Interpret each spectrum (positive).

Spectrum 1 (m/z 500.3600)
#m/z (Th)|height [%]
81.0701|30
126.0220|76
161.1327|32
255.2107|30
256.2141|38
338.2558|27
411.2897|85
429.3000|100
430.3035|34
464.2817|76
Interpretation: Ion formula probably C27H50NO7+. tR 3.5 min.
Fragment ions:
81.0701: C6H9+
161.1327: C12H17+
255.2107: C19H27+
338.2558: C16H36NO6+
411.2897: C27H39O3+ loss of H11NO4
429.3000: C27H41O4+ loss of H9NO3

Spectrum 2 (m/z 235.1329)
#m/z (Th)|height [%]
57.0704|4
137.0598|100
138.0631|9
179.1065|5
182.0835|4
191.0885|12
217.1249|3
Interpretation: Ion C14H19O3+, likely [M+H]+ of C14H18O3; structure open. tR 3.5 min.
Fragment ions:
57.0704: C4H9+
137.0598: C8H9O2+ loss of C6H10O
179.1065: C11H15O2+ loss of C3H4O

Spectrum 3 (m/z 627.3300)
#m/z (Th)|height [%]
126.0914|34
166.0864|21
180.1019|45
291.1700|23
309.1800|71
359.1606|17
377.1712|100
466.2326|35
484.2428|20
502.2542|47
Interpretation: Formula: undetermined. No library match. tR 3.7 min.

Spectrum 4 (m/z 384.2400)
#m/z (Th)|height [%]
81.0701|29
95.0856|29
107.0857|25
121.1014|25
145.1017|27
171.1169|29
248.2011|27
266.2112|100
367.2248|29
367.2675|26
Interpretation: Ion formula probably C20H34NO6+. This scan alone may not settle the call. tR 3.6 min.
Fragment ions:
81.0701: C6H9+
95.0856: C7H11+
107.0857: C8H11+
121.1014: C9H13+
145.1017: C11H13+
171.1169: C13H15+
248.2011: C16H26NO+
266.2112: C16H28NO2+

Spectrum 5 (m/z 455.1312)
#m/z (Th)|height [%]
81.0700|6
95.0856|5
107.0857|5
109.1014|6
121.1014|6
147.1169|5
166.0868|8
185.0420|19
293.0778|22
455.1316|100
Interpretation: Ion formula probably C22H24NaO9+. tR 3.6 min.
Fragment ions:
81.0700: C6H9+
95.0856: C7H11+
107.0857: C8H11+
109.1014: C8H13+
121.1014: C9H13+
147.1169: C11H15+
185.0420: C6H10NaO5+
293.0778: C16H14NaO4+
455.1316: precursor

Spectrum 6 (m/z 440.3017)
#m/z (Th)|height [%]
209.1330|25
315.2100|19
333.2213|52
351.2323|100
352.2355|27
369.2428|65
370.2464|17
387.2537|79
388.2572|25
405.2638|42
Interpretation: Ion C24H42NO6+, likely [M+NH4]+ of C24H38O6; structure open. Class: Steroids and steroid derivatives. tR 3.5 min.
Fragment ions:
209.1330: C16H17+
351.2323: C24H31O2+ loss of H11NO4
369.2428: C24H33O3+ loss of H9NO3
387.2537: C24H35O4+ loss of 2 H2O + NH3
405.2638: C24H37O5+ loss of H2O + NH3
Structure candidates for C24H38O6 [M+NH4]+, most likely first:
0.15 CC(CCC(=O)O)C1CCC2C3C(=O)C(O)C4CC(O)CCC4(C)C3CC(O)C12C
0.11 CC(CCC(=O)O)C1CCC2C3C(O)CC4CC(O)CCC4(C)C3C(=O)C(O)C12C
0.05 CC(CCC(=O)O)C1CCC2C3C(O)CC4CC(=O)C(O)CC4(C)C3CC(O)C12C
0.69 not listed

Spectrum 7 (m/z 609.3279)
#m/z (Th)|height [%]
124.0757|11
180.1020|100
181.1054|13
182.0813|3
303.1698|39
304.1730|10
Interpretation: Ion formula probably C33H45N4O7+. Class: Tetrapyrroles and derivatives. tR 3.6 min.
Fragment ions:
124.0757: C7H10NO+
180.1020: C10H14NO2+
303.1698: C17H23N2O3+

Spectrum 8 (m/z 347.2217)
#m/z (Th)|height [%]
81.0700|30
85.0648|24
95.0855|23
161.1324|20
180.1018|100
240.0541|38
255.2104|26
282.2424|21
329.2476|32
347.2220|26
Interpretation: Ion formula probably C21H31O4+. tR 3.8 min.
Fragment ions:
81.0700: C6H9+
85.0648: C5H9O+
95.0855: C7H11+
161.1324: C12H17+
255.2104: C19H27+ loss of C2H4O4
347.2220: precursor

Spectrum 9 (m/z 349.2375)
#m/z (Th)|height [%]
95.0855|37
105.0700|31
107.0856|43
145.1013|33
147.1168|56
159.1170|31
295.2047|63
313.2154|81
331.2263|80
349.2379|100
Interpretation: Tentatively Alfadolone, CC12CC(=O)C3C(CCC4CC(O)CCC43C)C1CCC2C(=O)CO or a related isomer (C21H32O4, [M+H]+). tR 3.7 min.
Fragment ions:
95.0855: C7H11+
105.0700: C8H9+
107.0856: C8H11+
145.1013: C11H13+
147.1168: C11H15+
159.1170: C12H15+
295.2047: C21H27O+ loss of 3 H2O
313.2154: C21H29O2+ loss of 2 H2O
331.2263: C21H31O3+ loss of H2O
349.2379: precursor
Structure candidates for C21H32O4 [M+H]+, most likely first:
0.46 Alfadolone, CC12CC(=O)C3C(CCC4CC(O)CCC43C)C1CCC2C(=O)CO
0.20 CC(=O)C1(O)CCC2C3CCC4CC(O)CCC4(C)C3C(=O)CC21C
0.07 CC(=O)C1CCC2C3CCC4CC(O)C(O)CC4(C)C3C(=O)CC12C
0.27 not listed

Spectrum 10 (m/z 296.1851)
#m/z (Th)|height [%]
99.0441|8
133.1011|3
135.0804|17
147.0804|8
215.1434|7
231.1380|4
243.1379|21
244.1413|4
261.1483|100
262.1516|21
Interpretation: Ion formula probably C16H26NO4+. tR 3.7 min.
Fragment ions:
99.0441: C5H7O2+
135.0804: C9H11O+
147.0804: C10H11O+
215.1434: C15H19O+ loss of CH7NO3
243.1379: C16H19O2+ loss of 2 H2O + NH3
261.1483: C16H21O3+ loss of H2O + NH3

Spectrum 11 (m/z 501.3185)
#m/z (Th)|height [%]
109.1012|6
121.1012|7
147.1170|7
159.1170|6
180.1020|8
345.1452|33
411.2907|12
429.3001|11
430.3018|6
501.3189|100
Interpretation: Ion formula probably C30H45O6+. This spectrum alone may not be enough to confirm it. tR 3.6 min.
Fragment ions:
109.1012: C8H13+
121.1012: C9H13+
147.1170: C11H15+
159.1170: C12H15+
411.2907: C27H39O3+ loss of C3H6O3
429.3001: C27H41O4+ loss of C3H4O2
501.3189: precursor

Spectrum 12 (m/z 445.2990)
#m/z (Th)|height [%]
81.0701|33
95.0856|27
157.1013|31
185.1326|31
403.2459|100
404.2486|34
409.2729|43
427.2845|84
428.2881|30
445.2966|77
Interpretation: Fragments with one fitting formula: 157.1013 C12H13+, 95.0856 C7H11+, 81.0701 C6H9+. Formula: undetermined. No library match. tR 3.6 min.

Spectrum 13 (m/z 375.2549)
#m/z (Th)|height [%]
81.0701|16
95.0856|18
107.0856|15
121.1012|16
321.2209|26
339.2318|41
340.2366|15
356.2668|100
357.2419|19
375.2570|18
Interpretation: Composition C23H35O4+; not identified further. tR 3.6 min.
Fragment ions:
81.0701: C6H9+
95.0856: C7H11+
107.0856: C8H11+
121.1012: C9H13+
321.2209: C23H29O+ loss of 3 H2O
339.2318: C23H31O2+ loss of 2 H2O
357.2419: C23H33O3+ loss of H2O
375.2570: precursor

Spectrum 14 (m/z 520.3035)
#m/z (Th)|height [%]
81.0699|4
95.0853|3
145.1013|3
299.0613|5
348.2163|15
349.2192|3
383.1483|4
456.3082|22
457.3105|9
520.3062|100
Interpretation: Fragments with one fitting formula: 145.1013 C11H13+, 95.0853 C7H11+, 81.0699 C6H9+. Formula: undetermined. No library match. tR 3.7 min.

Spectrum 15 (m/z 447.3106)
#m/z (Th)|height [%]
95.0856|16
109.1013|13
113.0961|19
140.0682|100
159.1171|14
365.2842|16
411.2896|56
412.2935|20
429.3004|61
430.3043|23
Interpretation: Composition C27H43O5+; not identified further. tR 3.5 min.
Fragment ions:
95.0856: C7H11+
109.1013: C8H13+
113.0961: C7H13O+
159.1171: C12H15+
365.2842: C26H37O+ loss of CH6O4
411.2896: C27H39O3+ loss of 2 H2O
429.3004: C27H41O4+ loss of H2O

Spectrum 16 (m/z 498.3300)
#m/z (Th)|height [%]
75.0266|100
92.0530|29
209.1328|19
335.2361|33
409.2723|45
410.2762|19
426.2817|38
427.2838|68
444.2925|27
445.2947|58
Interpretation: Formula: undetermined. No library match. tR 3.6 min.

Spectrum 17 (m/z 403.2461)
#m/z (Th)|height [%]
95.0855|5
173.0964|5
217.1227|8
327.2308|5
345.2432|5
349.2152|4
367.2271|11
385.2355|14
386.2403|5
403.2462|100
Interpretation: Ion formula probably C24H35O5+. tR 3.6 min.
Fragment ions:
95.0855: C7H11+
173.0964: C12H13O+
217.1227: C14H17O2+
327.2308: C22H31O2+ loss of C2H4O3
345.2432: C22H33O3+ loss of C2H2O2
349.2152: C24H29O2+ loss of 3 H2O
367.2271: C24H31O3+ loss of 2 H2O
385.2355: C24H33O4+ loss of H2O
403.2462: precursor
Structure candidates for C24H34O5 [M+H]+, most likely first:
0.14 CC12CCC(O)CC1CCC1C2C(O)CC2(C)C(c3ccc(=O)oc3)CC(O)C12
0.03 Bufogenin B, CC12CCC(O)CC1CCC1C2CCC2(C)C(c3ccc(=O)oc3)C(O)CC12O
0.03 Telocinobufagin, CC12CCC(O)CC1(O)CCC1C2CCC2(C)C(c3ccc(=O)oc3)CCC12O
0.80 not listed

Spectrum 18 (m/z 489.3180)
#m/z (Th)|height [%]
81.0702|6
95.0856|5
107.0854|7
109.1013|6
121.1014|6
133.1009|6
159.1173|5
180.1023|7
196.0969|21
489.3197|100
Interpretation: Tentative formulas, best first: C24H45N2O8+ (91% of fragment height). If right, neutral C24H44N2O8, [M+H]+. Assuming C24H45N2O8+: main product ions: 196.0969 C10H14NO3+, 180.1023 C10H14NO2+, 159.1173 C12H15+, 133.1009 C10H13+, 121.1014 C9H13+, 109.1013 C8H13+, 107.0854 C8H11+, 95.0856 C7H11+, 81.0702 C6H9+. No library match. tR 3.5 min.

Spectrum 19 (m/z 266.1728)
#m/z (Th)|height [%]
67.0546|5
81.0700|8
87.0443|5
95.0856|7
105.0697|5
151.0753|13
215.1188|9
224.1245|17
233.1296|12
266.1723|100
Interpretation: Fragments with one fitting formula: 95.0856 C7H11+, 87.0443 C4H7O2+, 81.0700 C6H9+, 67.0546 C5H7+. Formula: undetermined. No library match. tR 3.7 min.

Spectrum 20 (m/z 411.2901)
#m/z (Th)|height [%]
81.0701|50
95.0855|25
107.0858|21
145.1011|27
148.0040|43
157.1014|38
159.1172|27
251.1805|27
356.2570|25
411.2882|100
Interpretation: Ion C27H39O3+, likely [M+H-2H2O]+ of C27H42O5; structure open. Class: Steroids and steroid derivatives. tR 3.7 min.
Fragment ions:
81.0701: C6H9+
95.0855: C7H11+
107.0858: C8H11+
145.1011: C11H13+
157.1014: C12H13+
159.1172: C12H15+
251.1805: C19H23+
411.2882: precursor

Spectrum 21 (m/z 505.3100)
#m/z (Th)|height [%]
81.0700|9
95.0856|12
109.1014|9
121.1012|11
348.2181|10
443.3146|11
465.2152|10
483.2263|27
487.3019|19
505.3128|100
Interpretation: Ion formula probably C27H46NaO7+. This scan alone may not settle the call. tR 3.5 min.
Fragment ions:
81.0700: C6H9+
95.0856: C7H11+
109.1014: C8H13+
121.1012: C9H13+
443.3146: C26H44NaO4+ loss of CH2O3
487.3019: C27H44NaO6+ loss of H2O
505.3128: precursor

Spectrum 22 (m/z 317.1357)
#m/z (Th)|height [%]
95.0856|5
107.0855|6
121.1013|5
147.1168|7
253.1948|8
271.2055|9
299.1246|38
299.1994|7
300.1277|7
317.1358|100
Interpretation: Ion C16H22NaO5+, likely [M+Na]+ of C16H22O5; structure open. tR 3.6 min.
Fragment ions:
95.0856: C7H11+
107.0855: C8H11+
121.1013: C9H13+
147.1168: C11H15+
299.1246: C16H20NaO4+ loss of H2O
317.1358: precursor

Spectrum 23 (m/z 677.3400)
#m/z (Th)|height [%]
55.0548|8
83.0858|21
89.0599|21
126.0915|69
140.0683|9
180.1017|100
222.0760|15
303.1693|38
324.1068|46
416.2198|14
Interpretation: Fragments with one fitting formula: 89.0599 C4H9O2+, 83.0858 C6H11+, 55.0548 C4H7+. Commonly read as 89.0599 (polyethylene glycol unit), though other structures fit. Formula: undetermined. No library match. tR 3.6 min.

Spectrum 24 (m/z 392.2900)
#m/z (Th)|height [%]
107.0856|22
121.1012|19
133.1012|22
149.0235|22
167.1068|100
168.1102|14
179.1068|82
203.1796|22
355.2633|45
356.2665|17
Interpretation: Ion formula probably C24H39O4+. The selected precursor is its M+1 isotope peak. tR 3.6 min.

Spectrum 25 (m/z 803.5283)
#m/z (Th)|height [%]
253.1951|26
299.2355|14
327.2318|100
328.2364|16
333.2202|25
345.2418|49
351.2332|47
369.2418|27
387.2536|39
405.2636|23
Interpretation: Formula: undetermined. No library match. tR 3.5 min.

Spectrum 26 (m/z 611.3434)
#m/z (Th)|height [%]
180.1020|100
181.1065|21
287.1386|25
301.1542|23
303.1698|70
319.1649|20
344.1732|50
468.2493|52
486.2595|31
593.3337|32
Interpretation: Ion C33H47N4O7+, likely [M+H]+ of C33H46N4O7; structure open. Class: Tetrapyrroles and derivatives. tR 3.5 min.
Fragment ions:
180.1020: C10H14NO2+
287.1386: C16H19N2O3+
301.1542: C17H21N2O3+
303.1698: C17H23N2O3+
319.1649: C17H23N2O4+
468.2493: C26H34N3O5+
486.2595: C26H36N3O6+
593.3337: C33H45N4O6+ loss of H2O

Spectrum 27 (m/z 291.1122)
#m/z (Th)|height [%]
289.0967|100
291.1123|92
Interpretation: Tentative formulas, best first: C18H15N2O2+ (84% of fragment height). If right, neutral C18H14N2O2, [M+H]+. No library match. tR 3.7 min.

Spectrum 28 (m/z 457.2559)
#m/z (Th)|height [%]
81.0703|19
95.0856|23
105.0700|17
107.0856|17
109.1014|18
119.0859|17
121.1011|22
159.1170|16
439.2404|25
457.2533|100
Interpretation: Ion C25H38NaO6+, likely [M+Na]+ of C25H38O6; structure open. This scan alone may not settle the call. tR 3.6 min.
Fragment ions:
81.0703: C6H9+
95.0856: C7H11+
105.0700: C8H9+
107.0856: C8H11+
109.1014: C8H13+
119.0859: C9H11+
121.1011: C9H13+
159.1170: C12H15+
457.2533: precursor

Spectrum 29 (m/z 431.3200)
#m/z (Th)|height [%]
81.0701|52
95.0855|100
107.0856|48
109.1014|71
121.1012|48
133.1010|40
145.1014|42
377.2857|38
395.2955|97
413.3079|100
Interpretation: Losses from the precursor: H2O to 413.3079. Fragments with one fitting formula: 145.1014 C11H13+, 133.1010 C10H13+, 121.1012 C9H13+, 109.1014 C8H13+, 107.0856 C8H11+, 95.0855 C7H11+, 81.0701 C6H9+. Tentative formulas, best first: C24H47O4S+ (87% of fragment height). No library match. tR 3.6 min.

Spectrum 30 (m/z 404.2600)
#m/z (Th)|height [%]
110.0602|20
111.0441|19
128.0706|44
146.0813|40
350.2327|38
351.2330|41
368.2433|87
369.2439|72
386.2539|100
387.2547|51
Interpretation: Fragments with one fitting formula: 146.0813 C6H12NO3+. Formula: undetermined. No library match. tR 3.7 min.

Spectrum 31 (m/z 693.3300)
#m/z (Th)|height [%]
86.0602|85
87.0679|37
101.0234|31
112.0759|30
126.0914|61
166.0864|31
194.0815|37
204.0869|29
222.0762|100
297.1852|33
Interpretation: Fragments with one fitting formula: 101.0234 C4H5O3+, 86.0602 C4H8NO+. Formula: undetermined. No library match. tR 3.5 min.

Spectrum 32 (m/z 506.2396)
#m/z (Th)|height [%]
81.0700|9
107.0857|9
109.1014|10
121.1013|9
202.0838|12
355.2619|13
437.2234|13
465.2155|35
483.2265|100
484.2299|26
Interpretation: Fragments with one fitting formula: 121.1013 C9H13+, 109.1014 C8H13+, 107.0857 C8H11+, 81.0700 C6H9+. Formula: undetermined. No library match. tR 3.6 min.

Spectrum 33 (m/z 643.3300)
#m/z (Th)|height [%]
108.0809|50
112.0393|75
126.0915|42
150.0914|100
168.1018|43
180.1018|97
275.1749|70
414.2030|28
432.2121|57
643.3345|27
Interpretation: Ion formula probably C33H47N4O9+. Another ion of the same compound would help confirm this. tR 3.7 min.
Fragment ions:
108.0809: C7H10N+
112.0393: C5H6NO2+
126.0915: C7H12NO+
150.0914: C9H12NO+
168.1018: C9H14NO2+
180.1018: C10H14NO2+
275.1749: C16H23N2O2+
414.2030: C22H28N3O5+
432.2121: C22H30N3O6+
643.3345: precursor

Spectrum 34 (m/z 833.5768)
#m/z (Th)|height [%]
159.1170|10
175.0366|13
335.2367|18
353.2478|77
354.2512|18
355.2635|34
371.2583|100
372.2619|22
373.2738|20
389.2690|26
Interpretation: Fragments with one fitting formula: 159.1170 C12H15+. Formula: undetermined. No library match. tR 3.7 min.

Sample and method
Sample origin: Rattus norvegicus
Acquired on: Q Exactive
Sample metadata: material: feces
Project: ONR RatStudy
Keywords: Sleep Deprivation
Repository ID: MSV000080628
